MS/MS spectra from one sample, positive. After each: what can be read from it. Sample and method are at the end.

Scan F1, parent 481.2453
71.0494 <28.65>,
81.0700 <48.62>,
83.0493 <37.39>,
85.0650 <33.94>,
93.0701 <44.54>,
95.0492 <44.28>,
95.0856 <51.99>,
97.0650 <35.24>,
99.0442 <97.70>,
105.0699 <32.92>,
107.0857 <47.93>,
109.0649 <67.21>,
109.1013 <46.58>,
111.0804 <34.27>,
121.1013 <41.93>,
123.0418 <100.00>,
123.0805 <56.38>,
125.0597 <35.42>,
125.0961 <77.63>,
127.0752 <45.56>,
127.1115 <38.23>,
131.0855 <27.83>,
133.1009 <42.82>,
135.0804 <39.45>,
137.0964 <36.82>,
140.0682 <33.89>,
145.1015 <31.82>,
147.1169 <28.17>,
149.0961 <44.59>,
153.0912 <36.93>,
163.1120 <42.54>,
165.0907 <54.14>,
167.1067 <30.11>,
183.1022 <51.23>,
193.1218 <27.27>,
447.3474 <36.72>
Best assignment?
Small ions: 109.1013 C8H13+, 107.0857 C8H11+, 95.0856 C7H11+, 93.0701 C7H9+, 81.0700 C6H9+. It comes off at 3.3 min.

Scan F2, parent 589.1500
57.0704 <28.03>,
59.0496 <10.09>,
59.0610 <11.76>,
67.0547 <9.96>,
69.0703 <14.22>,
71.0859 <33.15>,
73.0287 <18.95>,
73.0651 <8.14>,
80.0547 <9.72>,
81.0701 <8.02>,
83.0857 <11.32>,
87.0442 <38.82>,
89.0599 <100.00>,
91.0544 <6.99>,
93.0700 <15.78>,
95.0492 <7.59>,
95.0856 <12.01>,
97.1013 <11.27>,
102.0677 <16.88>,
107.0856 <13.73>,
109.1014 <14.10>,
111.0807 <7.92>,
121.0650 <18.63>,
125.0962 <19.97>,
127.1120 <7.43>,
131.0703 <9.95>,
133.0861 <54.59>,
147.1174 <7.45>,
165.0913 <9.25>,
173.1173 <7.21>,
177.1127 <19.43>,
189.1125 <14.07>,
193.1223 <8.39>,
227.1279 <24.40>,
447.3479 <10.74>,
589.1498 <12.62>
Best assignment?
Best ion formula, uncertain: C30H30KO10+. This ion alone may not settle the call. It comes off at 4.2 min.

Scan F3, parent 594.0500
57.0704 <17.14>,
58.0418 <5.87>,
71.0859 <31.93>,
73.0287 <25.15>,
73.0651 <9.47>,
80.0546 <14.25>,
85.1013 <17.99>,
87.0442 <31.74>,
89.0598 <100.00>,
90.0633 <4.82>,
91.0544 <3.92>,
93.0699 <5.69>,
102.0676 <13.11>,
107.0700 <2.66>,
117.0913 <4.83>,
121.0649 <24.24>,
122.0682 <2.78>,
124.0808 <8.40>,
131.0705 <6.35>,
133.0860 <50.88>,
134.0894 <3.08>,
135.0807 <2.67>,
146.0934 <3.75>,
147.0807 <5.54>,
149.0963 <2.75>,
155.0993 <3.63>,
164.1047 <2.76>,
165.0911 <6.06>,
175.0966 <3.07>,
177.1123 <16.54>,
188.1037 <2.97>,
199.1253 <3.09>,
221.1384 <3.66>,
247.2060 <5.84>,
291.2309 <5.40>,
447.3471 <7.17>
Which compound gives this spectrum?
Small ions: 89.0598 C4H9O2+, 87.0442 C4H7O2+, 85.1013 C6H13+, 73.0287 C3H5O2+, 71.0859 C5H11+. It comes off at 4.2 min.

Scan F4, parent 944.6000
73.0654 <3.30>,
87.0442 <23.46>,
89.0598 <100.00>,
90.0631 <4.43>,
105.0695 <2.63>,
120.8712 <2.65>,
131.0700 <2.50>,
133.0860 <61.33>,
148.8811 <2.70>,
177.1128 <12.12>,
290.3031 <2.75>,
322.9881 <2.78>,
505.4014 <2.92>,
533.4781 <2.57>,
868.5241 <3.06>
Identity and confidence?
Assigned ions: 133.0860 C6H13O3+, 89.0598 C4H9O2+, 87.0442 C4H7O2+. Best ion formula, uncertain: C42H90NO21+. It comes off at 2.4 min.

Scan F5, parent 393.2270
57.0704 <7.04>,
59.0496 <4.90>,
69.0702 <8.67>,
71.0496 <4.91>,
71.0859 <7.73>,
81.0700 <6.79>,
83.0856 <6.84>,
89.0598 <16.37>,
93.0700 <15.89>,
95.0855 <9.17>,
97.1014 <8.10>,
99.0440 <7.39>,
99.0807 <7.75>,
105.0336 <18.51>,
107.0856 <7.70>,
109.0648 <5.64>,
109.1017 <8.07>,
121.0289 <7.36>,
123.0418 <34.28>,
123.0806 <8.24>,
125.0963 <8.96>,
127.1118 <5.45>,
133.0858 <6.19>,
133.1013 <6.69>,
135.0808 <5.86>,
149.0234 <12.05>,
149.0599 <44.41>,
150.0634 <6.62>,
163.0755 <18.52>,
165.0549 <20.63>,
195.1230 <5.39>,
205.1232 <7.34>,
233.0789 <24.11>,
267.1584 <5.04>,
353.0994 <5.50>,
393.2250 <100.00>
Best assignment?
Assigned ions: 165.0549 C9H9O3+, 163.0755 C10H11O2+, 149.0599 C9H9O2+, 149.0234 C8H5O3+, 105.0336 C7H5O+, 93.0700 C7H9+. Best ion formula, uncertain: C22H33O6+. It comes off at 3.9 min.

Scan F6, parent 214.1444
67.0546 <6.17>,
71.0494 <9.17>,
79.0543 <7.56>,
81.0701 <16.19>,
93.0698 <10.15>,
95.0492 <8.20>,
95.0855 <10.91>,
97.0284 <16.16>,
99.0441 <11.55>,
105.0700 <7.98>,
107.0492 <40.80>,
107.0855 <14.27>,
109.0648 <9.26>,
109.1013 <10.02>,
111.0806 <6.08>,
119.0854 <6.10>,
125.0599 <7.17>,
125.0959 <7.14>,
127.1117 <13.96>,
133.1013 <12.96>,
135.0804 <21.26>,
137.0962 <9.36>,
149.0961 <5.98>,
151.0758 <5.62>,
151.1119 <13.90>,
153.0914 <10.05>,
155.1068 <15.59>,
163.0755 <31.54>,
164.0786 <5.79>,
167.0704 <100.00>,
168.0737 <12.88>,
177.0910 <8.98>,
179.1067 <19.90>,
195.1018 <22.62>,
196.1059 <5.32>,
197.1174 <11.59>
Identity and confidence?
Precursor loses NH3 to 197.1174, H2O + NH3 to 179.1067. C11H20NO3+; most likely C11H16O3 as [M+NH4]+. No structure assigned. This scan alone may not settle the call. It comes off at 2.1 min.

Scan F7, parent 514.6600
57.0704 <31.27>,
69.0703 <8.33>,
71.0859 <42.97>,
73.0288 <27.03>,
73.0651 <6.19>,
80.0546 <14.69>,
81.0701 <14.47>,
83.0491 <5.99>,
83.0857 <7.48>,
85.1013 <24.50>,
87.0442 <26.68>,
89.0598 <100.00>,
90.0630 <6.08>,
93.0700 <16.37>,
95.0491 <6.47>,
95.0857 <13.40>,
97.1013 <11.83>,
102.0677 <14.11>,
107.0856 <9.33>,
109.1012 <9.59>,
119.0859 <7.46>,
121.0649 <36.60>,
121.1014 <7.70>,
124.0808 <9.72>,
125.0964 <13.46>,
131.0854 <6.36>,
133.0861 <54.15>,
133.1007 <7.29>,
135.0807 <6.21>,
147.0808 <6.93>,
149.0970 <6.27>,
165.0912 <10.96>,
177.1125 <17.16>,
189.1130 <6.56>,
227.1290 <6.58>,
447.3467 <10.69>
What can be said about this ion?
Small ions: 133.0861 C6H13O3+, 121.0649 C8H9O+, 89.0598 C4H9O2+, 71.0859 C5H11+, 57.0704 C4H9+. It comes off at 4.3 min.

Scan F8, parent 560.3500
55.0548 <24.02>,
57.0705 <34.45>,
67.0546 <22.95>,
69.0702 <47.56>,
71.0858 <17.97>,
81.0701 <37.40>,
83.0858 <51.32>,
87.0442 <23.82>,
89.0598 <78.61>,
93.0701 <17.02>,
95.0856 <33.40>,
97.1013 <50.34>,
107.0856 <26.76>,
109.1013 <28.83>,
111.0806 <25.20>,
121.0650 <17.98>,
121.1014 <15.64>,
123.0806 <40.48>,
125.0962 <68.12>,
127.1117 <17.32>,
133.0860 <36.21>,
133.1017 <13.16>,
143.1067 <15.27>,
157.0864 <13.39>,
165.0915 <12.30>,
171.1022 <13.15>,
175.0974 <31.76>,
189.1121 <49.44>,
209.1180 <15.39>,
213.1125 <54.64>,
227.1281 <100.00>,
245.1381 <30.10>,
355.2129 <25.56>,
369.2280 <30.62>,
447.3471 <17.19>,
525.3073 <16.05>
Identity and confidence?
Small ions: 125.0962 C8H13O+, 97.1013 C7H13+, 89.0598 C4H9O2+, 83.0858 C6H11+, 69.0702 C5H9+. It comes off at 4.1 min.

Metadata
Source: Homo sapiens
MS platform: Q Exactive
Extract: ethanol-water (9:1)
Time: day 5
Material: oral cavity swab
Method: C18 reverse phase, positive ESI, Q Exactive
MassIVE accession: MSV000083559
